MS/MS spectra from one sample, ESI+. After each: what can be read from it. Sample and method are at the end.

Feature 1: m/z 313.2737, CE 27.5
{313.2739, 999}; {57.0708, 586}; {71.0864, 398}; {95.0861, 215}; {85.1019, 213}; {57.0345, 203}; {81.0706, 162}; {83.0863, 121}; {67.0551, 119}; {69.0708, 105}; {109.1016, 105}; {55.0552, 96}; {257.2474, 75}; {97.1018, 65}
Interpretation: Likely the lipid MG 16:0 (C19H38O4, [M+H-H2O]+). (p = 0.84).
Fragment ions: 55.0552: C4H7+; 57.0345: C3H5O+; 57.0708: C4H9+; 67.0551: C5H7+; 69.0708: C5H9+; 71.0864: C5H11+; 81.0706: C6H9+; 83.0863: C6H11+; 85.1019: C6H13+; 95.0861: C7H11+; 97.1018: C7H13+; 109.1016: C8H13+; 257.2474: C16H33O2+ (C3H4O lost); 313.2739: C19H37O3+ (precursor)

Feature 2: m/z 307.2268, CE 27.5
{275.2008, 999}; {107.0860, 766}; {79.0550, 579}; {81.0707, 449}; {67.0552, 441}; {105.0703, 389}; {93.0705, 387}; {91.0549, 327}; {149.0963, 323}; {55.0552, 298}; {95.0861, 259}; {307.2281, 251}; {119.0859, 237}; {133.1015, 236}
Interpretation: A weak lead: FA 18:4;O methyl ester, C19H30O3, [M+H]+. (p = 0.50).
Fragment ions: 55.0552: C4H7+; 67.0552: C5H7+; 79.0550: C6H7+; 81.0707: C6H9+; 91.0549: C7H7+; 93.0705: C7H9+; 95.0861: C7H11+; 105.0703: C8H9+; 107.0860: C8H11+; 119.0859: C9H11+; 133.1015: C10H13+; 149.0963: C10H13O+; 275.2008: C18H27O2+ (CH4O lost); 307.2281: C19H31O3+ (precursor)

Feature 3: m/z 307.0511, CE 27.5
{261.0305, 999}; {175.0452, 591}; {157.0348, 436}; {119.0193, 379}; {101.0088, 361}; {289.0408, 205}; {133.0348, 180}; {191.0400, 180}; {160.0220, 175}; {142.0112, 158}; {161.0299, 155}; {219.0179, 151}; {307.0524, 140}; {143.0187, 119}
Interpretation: Mass differences fit H2O to 289.0408.

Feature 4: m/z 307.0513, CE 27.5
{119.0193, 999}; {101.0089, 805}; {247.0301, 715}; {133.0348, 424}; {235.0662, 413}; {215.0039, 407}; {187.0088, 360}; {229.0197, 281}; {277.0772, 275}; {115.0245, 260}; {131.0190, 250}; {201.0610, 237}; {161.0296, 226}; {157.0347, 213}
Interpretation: Mass differences fit C2H4O2 to 247.0301, C6H8O6 to 131.0190.

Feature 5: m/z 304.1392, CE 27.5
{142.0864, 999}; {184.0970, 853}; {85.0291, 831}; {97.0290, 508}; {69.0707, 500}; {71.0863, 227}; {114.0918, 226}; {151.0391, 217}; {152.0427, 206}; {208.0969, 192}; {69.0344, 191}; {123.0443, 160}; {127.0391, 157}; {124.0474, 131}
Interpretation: Likely formula C13H21NO7 ([M+H]+, ion C13H22NO7+). (p = 0.80).
Fragment ions: 69.0344: C4H5O+; 69.0707: C5H9+; 71.0863: C5H11+; 85.0291: C4H5O2+; 97.0290: C5H5O2+; 114.0918: C6H12NO+; 123.0443: C7H7O2+; 127.0391: C6H7O3+; 142.0864: C7H12NO2+; 151.0391: C8H7O3+; 184.0970: C9H14NO3+; 208.0969: C11H14NO3+ (C2H8O4 lost)

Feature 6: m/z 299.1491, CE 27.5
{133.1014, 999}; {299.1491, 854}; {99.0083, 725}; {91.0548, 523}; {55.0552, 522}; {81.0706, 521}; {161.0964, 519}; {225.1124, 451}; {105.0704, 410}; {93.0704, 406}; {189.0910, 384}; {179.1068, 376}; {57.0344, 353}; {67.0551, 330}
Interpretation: Likely formula C15H22O6 ([M+H]+, ion C15H23O6+). (p = 0.80).
Fragment ions: 55.0552: C4H7+; 57.0344: C3H5O+; 67.0551: C5H7+; 81.0706: C6H9+; 91.0548: C7H7+; 93.0704: C7H9+; 99.0083: C4H3O3+; 105.0704: C8H9+; 133.1014: C10H13+; 161.0964: C11H13O+; 179.1068: C11H15O2+; 189.0910: C12H13O2+; 225.1124: C12H17O4+ (C3H6O2 lost); 299.1491: C15H23O6+ (precursor)

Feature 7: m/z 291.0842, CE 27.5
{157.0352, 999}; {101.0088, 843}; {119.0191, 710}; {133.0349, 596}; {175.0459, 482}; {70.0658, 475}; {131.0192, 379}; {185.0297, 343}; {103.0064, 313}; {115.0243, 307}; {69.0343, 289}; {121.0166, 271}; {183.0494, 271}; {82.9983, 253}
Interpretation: Low-mass fragments fit 70.0658 C4H8N+.

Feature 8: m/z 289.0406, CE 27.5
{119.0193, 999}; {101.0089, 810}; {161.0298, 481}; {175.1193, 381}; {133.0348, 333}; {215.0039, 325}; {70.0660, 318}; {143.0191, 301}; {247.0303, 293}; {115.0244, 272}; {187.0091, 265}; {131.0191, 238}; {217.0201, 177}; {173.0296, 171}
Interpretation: Mass differences fit C2H2O to 247.0303.

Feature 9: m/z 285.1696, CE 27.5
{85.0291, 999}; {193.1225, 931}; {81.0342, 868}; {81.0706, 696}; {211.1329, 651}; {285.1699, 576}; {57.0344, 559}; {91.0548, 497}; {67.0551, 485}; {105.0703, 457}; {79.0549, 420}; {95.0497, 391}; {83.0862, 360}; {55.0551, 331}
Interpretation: Likely formula C15H24O5 ([M+H]+, ion C15H25O5+). Likely class: Fatty Acyls. (p = 0.73).
Chance of each structure for C15H24O5 [M+H]+: O=C(CCCCCCCc1ccco1)OCC(O)CO (in silico) 0.11; CCC=CCC1C(=O)CCC1CC(=O)OCC(O)CO 0.10; none of these 0.79
Fragment ions: 55.0551: C4H7+; 57.0344: C3H5O+; 67.0551: C5H7+; 79.0549: C6H7+; 81.0342: C5H5O+; 81.0706: C6H9+; 83.0862: C6H11+; 85.0291: C4H5O2+; 91.0548: C7H7+; 95.0497: C6H7O+; 105.0703: C8H9+; 193.1225: C12H17O2+ (C3H8O3 lost); 211.1329: C12H19O3+ (C3H6O2 lost); 285.1699: C15H25O5+ (precursor)

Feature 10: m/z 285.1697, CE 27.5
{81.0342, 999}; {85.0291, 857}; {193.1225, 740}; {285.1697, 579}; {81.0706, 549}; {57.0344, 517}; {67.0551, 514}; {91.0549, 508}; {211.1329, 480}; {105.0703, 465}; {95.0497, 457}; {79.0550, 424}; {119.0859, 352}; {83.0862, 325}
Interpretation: Likely formula C15H24O5 ([M+H]+, ion C15H25O5+). Likely class: Fatty Acyls. (p = 0.73).
Chance of each structure for C15H24O5 [M+H]+: O=C(CCCCCCCc1ccco1)OCC(O)CO (in silico) 0.11; CCC=CCC1C(=O)CCC1CC(=O)OCC(O)CO 0.10; none of these 0.79
Fragment ions: 57.0344: C3H5O+; 67.0551: C5H7+; 79.0550: C6H7+; 81.0342: C5H5O+; 81.0706: C6H9+; 83.0862: C6H11+; 85.0291: C4H5O2+; 91.0549: C7H7+; 95.0497: C6H7O+; 105.0703: C8H9+; 119.0859: C9H11+; 193.1225: C12H17O2+ (C3H8O3 lost); 211.1329: C12H19O3+ (C3H6O2 lost); 285.1697: C15H25O5+ (precursor)

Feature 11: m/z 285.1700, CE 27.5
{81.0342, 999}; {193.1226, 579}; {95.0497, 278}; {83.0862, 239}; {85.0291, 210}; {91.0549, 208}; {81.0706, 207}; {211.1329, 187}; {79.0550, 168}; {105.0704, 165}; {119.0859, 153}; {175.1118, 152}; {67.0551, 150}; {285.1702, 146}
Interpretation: Likely formula C15H24O5 ([M+H]+, ion C15H25O5+). Likely class: Fatty Acyls. (p = 0.73).
Chance of each structure for C15H24O5 [M+H]+: O=C(CCCCCCCc1ccco1)OCC(O)CO (in silico) 0.11; CCC=CCC1C(=O)CCC1CC(=O)OCC(O)CO 0.10; none of these 0.79
Fragment ions: 67.0551: C5H7+; 79.0550: C6H7+; 81.0342: C5H5O+; 81.0706: C6H9+; 83.0862: C6H11+; 85.0291: C4H5O2+; 91.0549: C7H7+; 95.0497: C6H7O+; 105.0704: C8H9+; 119.0859: C9H11+; 175.1118: C12H15O+; 193.1226: C12H17O2+ (C3H8O3 lost); 211.1329: C12H19O3+ (C3H6O2 lost); 285.1702: C15H25O5+ (precursor)

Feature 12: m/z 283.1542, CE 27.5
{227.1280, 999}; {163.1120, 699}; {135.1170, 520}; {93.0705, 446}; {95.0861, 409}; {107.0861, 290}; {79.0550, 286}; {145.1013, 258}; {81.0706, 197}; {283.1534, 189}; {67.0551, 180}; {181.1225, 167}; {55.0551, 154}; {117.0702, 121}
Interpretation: Likely formula C15H22O5 ([M+H]+, ion C15H23O5+). (p = 0.81).
Fragment ions: 55.0551: C4H7+; 67.0551: C5H7+; 79.0550: C6H7+; 81.0706: C6H9+; 93.0705: C7H9+; 95.0861: C7H11+; 107.0861: C8H11+; 117.0702: C9H9+; 135.1170: C10H15+; 145.1013: C11H13+; 163.1120: C11H15O+; 181.1225: C11H17O2+; 227.1280: C12H19O4+ (C3H4O lost); 283.1534: C15H23O5+ (precursor)

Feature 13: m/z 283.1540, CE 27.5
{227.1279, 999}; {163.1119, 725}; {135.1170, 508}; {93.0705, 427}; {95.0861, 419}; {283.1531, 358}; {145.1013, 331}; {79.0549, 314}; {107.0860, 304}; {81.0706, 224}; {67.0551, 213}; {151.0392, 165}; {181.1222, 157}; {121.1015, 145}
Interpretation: Likely formula C15H22O5 ([M+H]+, ion C15H23O5+). (p = 0.81).
Fragment ions: 67.0551: C5H7+; 79.0549: C6H7+; 81.0706: C6H9+; 93.0705: C7H9+; 95.0861: C7H11+; 107.0860: C8H11+; 121.1015: C9H13+; 135.1170: C10H15+; 145.1013: C11H13+; 151.0392: C8H7O3+; 163.1119: C11H15O+; 181.1222: C11H17O2+; 227.1279: C12H19O4+ (C3H4O lost); 283.1531: C15H23O5+ (precursor)

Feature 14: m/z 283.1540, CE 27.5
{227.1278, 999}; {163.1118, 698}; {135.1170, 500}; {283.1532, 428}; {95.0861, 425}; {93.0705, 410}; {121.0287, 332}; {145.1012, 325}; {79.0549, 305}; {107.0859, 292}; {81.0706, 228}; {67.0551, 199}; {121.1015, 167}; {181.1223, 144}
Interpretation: Likely formula C15H22O5 ([M+H]+, ion C15H23O5+). (p = 0.81).
Fragment ions: 67.0551: C5H7+; 79.0549: C6H7+; 81.0706: C6H9+; 93.0705: C7H9+; 95.0861: C7H11+; 107.0859: C8H11+; 121.0287: C7H5O2+; 121.1015: C9H13+; 135.1170: C10H15+; 145.1012: C11H13+; 163.1118: C11H15O+; 181.1223: C11H17O2+; 227.1278: C12H19O4+ (C3H4O lost); 283.1532: C15H23O5+ (precursor)

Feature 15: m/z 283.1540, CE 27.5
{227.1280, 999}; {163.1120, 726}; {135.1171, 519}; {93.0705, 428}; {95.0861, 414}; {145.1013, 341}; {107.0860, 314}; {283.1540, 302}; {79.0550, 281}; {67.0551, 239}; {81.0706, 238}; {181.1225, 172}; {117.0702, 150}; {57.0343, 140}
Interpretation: Likely formula C15H22O5 ([M+H]+, ion C15H23O5+). (p = 0.81).
Fragment ions: 57.0343: C3H5O+; 67.0551: C5H7+; 79.0550: C6H7+; 81.0706: C6H9+; 93.0705: C7H9+; 95.0861: C7H11+; 107.0860: C8H11+; 117.0702: C9H9+; 135.1171: C10H15+; 145.1013: C11H13+; 163.1120: C11H15O+; 181.1225: C11H17O2+; 227.1280: C12H19O4+ (C3H4O lost); 283.1540: C15H23O5+ (precursor)

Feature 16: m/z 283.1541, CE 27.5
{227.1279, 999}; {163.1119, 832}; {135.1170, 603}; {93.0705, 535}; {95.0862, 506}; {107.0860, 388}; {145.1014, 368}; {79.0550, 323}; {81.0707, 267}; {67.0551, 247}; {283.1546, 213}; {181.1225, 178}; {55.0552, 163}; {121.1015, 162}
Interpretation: Likely formula C15H22O5 ([M+H]+, ion C15H23O5+). (p = 0.81).
Fragment ions: 55.0552: C4H7+; 67.0551: C5H7+; 79.0550: C6H7+; 81.0707: C6H9+; 93.0705: C7H9+; 95.0862: C7H11+; 107.0860: C8H11+; 121.1015: C9H13+; 135.1170: C10H15+; 145.1014: C11H13+; 163.1119: C11H15O+; 181.1225: C11H17O2+; 227.1279: C12H19O4+ (C3H4O lost); 283.1546: C15H23O5+ (precursor)

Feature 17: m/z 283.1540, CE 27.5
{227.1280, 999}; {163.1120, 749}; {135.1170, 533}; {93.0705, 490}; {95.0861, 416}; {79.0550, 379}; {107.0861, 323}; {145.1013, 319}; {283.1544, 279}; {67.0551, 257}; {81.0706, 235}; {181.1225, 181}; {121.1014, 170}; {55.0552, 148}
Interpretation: Likely formula C15H22O5 ([M+H]+, ion C15H23O5+). (p = 0.81).
Fragment ions: 55.0552: C4H7+; 67.0551: C5H7+; 79.0550: C6H7+; 81.0706: C6H9+; 93.0705: C7H9+; 95.0861: C7H11+; 107.0861: C8H11+; 121.1014: C9H13+; 135.1170: C10H15+; 145.1013: C11H13+; 163.1120: C11H15O+; 181.1225: C11H17O2+; 227.1280: C12H19O4+ (C3H4O lost); 283.1544: C15H23O5+ (precursor)

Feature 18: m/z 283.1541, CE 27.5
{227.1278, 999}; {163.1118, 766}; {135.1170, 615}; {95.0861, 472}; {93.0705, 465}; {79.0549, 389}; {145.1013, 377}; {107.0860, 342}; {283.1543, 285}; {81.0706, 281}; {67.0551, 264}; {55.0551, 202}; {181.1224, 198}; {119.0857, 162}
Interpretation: Likely formula C15H22O5 ([M+H]+, ion C15H23O5+). (p = 0.81).
Fragment ions: 55.0551: C4H7+; 67.0551: C5H7+; 79.0549: C6H7+; 81.0706: C6H9+; 93.0705: C7H9+; 95.0861: C7H11+; 107.0860: C8H11+; 119.0857: C9H11+; 135.1170: C10H15+; 145.1013: C11H13+; 163.1118: C11H15O+; 181.1224: C11H17O2+; 227.1278: C12H19O4+ (C3H4O lost); 283.1543: C15H23O5+ (precursor)

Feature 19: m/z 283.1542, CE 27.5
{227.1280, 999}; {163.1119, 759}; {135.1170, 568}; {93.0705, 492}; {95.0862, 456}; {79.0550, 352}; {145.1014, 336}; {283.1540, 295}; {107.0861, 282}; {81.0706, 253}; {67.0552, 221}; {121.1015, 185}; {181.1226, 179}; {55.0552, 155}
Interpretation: Likely formula C15H22O5 ([M+H]+, ion C15H23O5+). (p = 0.81).
Fragment ions: 55.0552: C4H7+; 67.0552: C5H7+; 79.0550: C6H7+; 81.0706: C6H9+; 93.0705: C7H9+; 95.0862: C7H11+; 107.0861: C8H11+; 121.1015: C9H13+; 135.1170: C10H15+; 145.1014: C11H13+; 163.1119: C11H15O+; 181.1226: C11H17O2+; 227.1280: C12H19O4+ (C3H4O lost); 283.1540: C15H23O5+ (precursor)

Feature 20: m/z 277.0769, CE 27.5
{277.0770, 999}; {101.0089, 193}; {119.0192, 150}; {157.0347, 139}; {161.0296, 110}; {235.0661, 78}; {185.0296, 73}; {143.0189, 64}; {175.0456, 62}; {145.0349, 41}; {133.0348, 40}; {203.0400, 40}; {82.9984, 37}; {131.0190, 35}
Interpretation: Mass differences fit C2H2O to 235.0661, C5H8O4 to 145.0349, C6H10O4 to 131.0190.

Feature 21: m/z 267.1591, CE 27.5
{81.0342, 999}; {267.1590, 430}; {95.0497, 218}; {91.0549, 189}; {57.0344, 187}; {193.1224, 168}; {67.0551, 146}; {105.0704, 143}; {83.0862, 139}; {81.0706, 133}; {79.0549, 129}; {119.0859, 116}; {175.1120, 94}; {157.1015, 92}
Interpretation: Likely formula C15H22O4 ([M+H]+, ion C15H23O4+). (p = 0.75).
Chance of each structure for C15H22O4 [M+H]+: O=C(CCCCCCCc1ccco1)OCC1CO1 (in silico) 0.14; none of these 0.86
Fragment ions: 57.0344: C3H5O+; 67.0551: C5H7+; 79.0549: C6H7+; 81.0342: C5H5O+; 81.0706: C6H9+; 83.0862: C6H11+; 91.0549: C7H7+; 95.0497: C6H7O+; 105.0704: C8H9+; 119.0859: C9H11+; 157.1015: C12H13+; 175.1120: C12H15O+ (C3H8O3 lost); 193.1224: C12H17O2+ (C3H6O2 lost); 267.1590: C15H23O4+ (precursor)

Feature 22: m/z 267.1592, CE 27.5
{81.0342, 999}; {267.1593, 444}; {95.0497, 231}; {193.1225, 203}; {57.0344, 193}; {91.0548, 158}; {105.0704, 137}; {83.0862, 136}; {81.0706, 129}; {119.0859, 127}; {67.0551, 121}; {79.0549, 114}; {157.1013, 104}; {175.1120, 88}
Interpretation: Likely formula C15H22O4 ([M+H]+, ion C15H23O4+). (p = 0.75).
Chance of each structure for C15H22O4 [M+H]+: O=C(CCCCCCCc1ccco1)OCC1CO1 (in silico) 0.14; none of these 0.86
Fragment ions: 57.0344: C3H5O+; 67.0551: C5H7+; 79.0549: C6H7+; 81.0342: C5H5O+; 81.0706: C6H9+; 83.0862: C6H11+; 91.0548: C7H7+; 95.0497: C6H7O+; 105.0704: C8H9+; 119.0859: C9H11+; 157.1013: C12H13+; 175.1120: C12H15O+ (C3H8O3 lost); 193.1225: C12H17O2+ (C3H6O2 lost); 267.1593: C15H23O4+ (precursor)

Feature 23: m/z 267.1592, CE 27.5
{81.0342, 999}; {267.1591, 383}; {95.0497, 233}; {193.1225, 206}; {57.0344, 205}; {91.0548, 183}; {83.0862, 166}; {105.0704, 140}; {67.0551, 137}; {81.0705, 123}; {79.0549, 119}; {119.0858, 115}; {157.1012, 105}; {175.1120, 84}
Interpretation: Likely formula C15H22O4 ([M+H]+, ion C15H23O4+). (p = 0.75).
Chance of each structure for C15H22O4 [M+H]+: O=C(CCCCCCCc1ccco1)OCC1CO1 (in silico) 0.14; none of these 0.86
Fragment ions: 57.0344: C3H5O+; 67.0551: C5H7+; 79.0549: C6H7+; 81.0342: C5H5O+; 81.0705: C6H9+; 83.0862: C6H11+; 91.0548: C7H7+; 95.0497: C6H7O+; 105.0704: C8H9+; 119.0858: C9H11+; 157.1012: C12H13+; 175.1120: C12H15O+ (C3H8O3 lost); 193.1225: C12H17O2+ (C3H6O2 lost); 267.1591: C15H23O4+ (precursor)

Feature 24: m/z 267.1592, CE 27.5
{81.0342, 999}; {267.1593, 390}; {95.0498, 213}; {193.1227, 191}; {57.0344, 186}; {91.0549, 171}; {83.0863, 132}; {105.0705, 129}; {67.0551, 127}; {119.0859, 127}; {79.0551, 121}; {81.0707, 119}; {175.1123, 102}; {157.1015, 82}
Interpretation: Likely formula C15H22O4 ([M+H]+, ion C15H23O4+). (p = 0.75).
Chance of each structure for C15H22O4 [M+H]+: O=C(CCCCCCCc1ccco1)OCC1CO1 (in silico) 0.14; none of these 0.86
Fragment ions: 57.0344: C3H5O+; 67.0551: C5H7+; 79.0551: C6H7+; 81.0342: C5H5O+; 81.0707: C6H9+; 83.0863: C6H11+; 91.0549: C7H7+; 95.0498: C6H7O+; 105.0705: C8H9+; 119.0859: C9H11+; 157.1015: C12H13+; 175.1123: C12H15O+ (C3H8O3 lost); 193.1227: C12H17O2+ (C3H6O2 lost); 267.1593: C15H23O4+ (precursor)

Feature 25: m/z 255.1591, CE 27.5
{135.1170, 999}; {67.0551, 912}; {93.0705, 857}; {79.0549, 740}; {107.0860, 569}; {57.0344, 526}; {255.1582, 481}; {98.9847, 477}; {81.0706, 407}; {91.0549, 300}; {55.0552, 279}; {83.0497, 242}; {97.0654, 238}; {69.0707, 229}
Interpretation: Likely formula C14H22O4 ([M+H]+, ion C14H23O4+). (p = 0.72).
Fragment ions: 55.0552: C4H7+; 57.0344: C3H5O+; 67.0551: C5H7+; 69.0707: C5H9+; 79.0549: C6H7+; 81.0706: C6H9+; 83.0497: C5H7O+; 91.0549: C7H7+; 93.0705: C7H9+; 97.0654: C6H9O+; 107.0860: C8H11+; 135.1170: C10H15+; 255.1582: C14H23O4+ (precursor)

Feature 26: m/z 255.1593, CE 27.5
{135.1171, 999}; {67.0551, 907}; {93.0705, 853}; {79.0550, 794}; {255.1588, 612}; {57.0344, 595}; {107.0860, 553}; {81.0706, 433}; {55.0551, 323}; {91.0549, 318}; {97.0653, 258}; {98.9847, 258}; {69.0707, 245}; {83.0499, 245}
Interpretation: Likely formula C14H22O4 ([M+H]+, ion C14H23O4+). (p = 0.72).
Fragment ions: 55.0551: C4H7+; 57.0344: C3H5O+; 67.0551: C5H7+; 69.0707: C5H9+; 79.0550: C6H7+; 81.0706: C6H9+; 83.0499: C5H7O+; 91.0549: C7H7+; 93.0705: C7H9+; 97.0653: C6H9O+; 107.0860: C8H11+; 135.1171: C10H15+; 255.1588: C14H23O4+ (precursor)

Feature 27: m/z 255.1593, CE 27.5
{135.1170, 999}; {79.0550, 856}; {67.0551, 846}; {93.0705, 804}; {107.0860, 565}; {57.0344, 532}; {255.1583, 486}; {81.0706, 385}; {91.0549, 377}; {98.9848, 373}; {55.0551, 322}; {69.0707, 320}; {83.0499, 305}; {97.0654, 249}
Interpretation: Likely formula C14H22O4 ([M+H]+, ion C14H23O4+). (p = 0.72).
Fragment ions: 55.0551: C4H7+; 57.0344: C3H5O+; 67.0551: C5H7+; 69.0707: C5H9+; 79.0550: C6H7+; 81.0706: C6H9+; 83.0499: C5H7O+; 91.0549: C7H7+; 93.0705: C7H9+; 97.0654: C6H9O+; 107.0860: C8H11+; 135.1170: C10H15+; 255.1583: C14H23O4+ (precursor)

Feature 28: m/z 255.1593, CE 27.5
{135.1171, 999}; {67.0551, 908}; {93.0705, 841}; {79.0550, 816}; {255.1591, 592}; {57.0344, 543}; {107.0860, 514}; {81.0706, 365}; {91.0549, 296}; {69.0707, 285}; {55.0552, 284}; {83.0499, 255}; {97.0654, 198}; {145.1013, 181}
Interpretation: Likely formula C14H22O4 ([M+H]+, ion C14H23O4+). (p = 0.72).
Fragment ions: 55.0552: C4H7+; 57.0344: C3H5O+; 67.0551: C5H7+; 69.0707: C5H9+; 79.0550: C6H7+; 81.0706: C6H9+; 83.0499: C5H7O+; 91.0549: C7H7+; 93.0705: C7H9+; 97.0654: C6H9O+; 107.0860: C8H11+; 135.1171: C10H15+; 145.1013: C11H13+; 255.1591: C14H23O4+ (precursor)

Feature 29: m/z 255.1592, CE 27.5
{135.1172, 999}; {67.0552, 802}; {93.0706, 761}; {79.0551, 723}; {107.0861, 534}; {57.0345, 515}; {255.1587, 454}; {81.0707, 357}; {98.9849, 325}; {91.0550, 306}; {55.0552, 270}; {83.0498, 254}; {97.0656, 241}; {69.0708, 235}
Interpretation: Likely formula C14H22O4 ([M+H]+, ion C14H23O4+). (p = 0.72).
Fragment ions: 55.0552: C4H7+; 57.0345: C3H5O+; 67.0552: C5H7+; 69.0708: C5H9+; 79.0551: C6H7+; 81.0707: C6H9+; 83.0498: C5H7O+; 91.0550: C7H7+; 93.0706: C7H9+; 97.0656: C6H9O+; 107.0861: C8H11+; 135.1172: C10H15+; 255.1587: C14H23O4+ (precursor)

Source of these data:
Species named by the depositors: Saraca dives
Instrument: Q Exactive
Study: Reference metabolome of Saraca dives, several tissues, redundant spectra removed
